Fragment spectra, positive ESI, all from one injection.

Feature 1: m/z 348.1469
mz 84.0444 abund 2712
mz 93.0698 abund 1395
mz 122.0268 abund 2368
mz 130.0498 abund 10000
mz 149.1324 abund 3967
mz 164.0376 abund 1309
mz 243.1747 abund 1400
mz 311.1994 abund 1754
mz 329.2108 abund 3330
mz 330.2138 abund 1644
Best ion formula, uncertain: C15H26NO6S+. Another ion of the same compound would help confirm this. Estimated probability 0.70. Eluted at 229 s.
Peak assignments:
- 164.0376 C5H10NO3S+
- 149.1324 C11H17+
- 130.0498 C5H8NO3+
- 122.0268 C3H8NO2S+
- 93.0698 C7H9+
- 84.0444 C4H6NO+

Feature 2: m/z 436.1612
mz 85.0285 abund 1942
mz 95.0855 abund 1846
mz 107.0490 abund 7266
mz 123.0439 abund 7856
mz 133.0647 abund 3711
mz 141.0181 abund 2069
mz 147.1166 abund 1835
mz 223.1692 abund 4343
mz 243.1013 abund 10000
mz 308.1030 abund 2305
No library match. Formula candidates: C21H26NO9+, score 0.33. Fragments with one fitting formula: 147.1166 C11H15+, 107.0490 C7H7O+, 95.0855 C7H11+, 85.0285 C4H5O2+. Eluted at 201 s.

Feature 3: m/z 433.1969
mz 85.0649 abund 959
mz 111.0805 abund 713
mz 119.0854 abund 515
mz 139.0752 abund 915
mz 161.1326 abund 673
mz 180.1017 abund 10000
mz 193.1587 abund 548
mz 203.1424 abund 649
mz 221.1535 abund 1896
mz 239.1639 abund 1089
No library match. Formula candidates: C22H29N2O7+, score 0.61. The first would be C22H28N2O7 as [M+H]+. Under C22H29N2O7+: fragment formulas: 239.1639 C14H23O3+, 221.1535 C14H21O2+, 203.1424 C14H19O+, 193.1587 C13H21O+, 180.1017 C10H14NO2+, 161.1326 C12H17+, 139.0752 C8H11O2+, 119.0854 C9H11+, 111.0805 C7H11O+, 85.0649 C5H9O+. Eluted at 208 s.

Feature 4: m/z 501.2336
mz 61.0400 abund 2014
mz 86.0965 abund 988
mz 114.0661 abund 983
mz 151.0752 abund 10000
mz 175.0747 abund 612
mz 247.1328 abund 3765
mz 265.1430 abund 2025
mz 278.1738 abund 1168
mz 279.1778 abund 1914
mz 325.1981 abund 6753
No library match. Formula candidates: C25H33N4O7+, score 0.12. Fragments with one fitting formula: 114.0661 C4H8N3O+, 86.0965 C5H12N+. Eluted at 213 s.

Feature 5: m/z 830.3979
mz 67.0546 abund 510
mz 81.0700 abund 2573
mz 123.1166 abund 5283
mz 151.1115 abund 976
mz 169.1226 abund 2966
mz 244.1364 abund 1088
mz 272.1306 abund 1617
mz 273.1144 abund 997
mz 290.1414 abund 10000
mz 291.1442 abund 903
Best ion formula, uncertain: C36H64NO20+. Another ion of the same compound would help confirm this. Eluted at 231 s.

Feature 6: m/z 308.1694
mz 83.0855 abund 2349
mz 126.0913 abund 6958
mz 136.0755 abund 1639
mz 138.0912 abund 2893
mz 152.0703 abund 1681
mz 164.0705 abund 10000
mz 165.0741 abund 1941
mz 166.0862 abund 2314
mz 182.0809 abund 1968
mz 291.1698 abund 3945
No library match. No formula scored well. Fragments with one fitting formula: 138.0912 C8H12NO+, 136.0755 C8H10NO+, 126.0913 C7H12NO+, 83.0855 C6H11+. Often a marker: 136.0755 (tyrosine immonium); isomers are possible. Eluted at 185 s.

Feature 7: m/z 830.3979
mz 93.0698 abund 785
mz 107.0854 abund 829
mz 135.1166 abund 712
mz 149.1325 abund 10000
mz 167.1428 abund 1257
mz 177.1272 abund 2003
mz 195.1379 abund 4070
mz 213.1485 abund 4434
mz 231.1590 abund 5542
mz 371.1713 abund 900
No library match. No formula scored well. Fragments with one fitting formula: 149.1325 C11H17+, 135.1166 C10H15+, 107.0854 C8H11+, 93.0698 C7H9+. Eluted at 200 s.

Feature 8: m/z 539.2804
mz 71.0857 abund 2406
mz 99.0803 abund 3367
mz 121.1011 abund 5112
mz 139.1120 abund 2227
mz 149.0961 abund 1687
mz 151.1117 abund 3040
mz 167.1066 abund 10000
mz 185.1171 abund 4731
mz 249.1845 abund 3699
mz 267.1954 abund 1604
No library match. Formula candidates: C23H43N2O12+, score 0.46. Fragments with one fitting formula: 151.1117 C10H15O+, 149.0961 C10H13O+, 139.1120 C9H15O+, 121.1011 C9H13+, 99.0803 C6H11O+, 71.0857 C5H11+. Eluted at 212 s.

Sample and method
Sample origin: Homo sapiens
Mass spectrometer: Q Exactive
Clinical group: no diabetes, overweight
Material: urine
Method: C18 RP-UHPLC, positive mode, Q Exactive
Project: IIN - Seed Urine Data
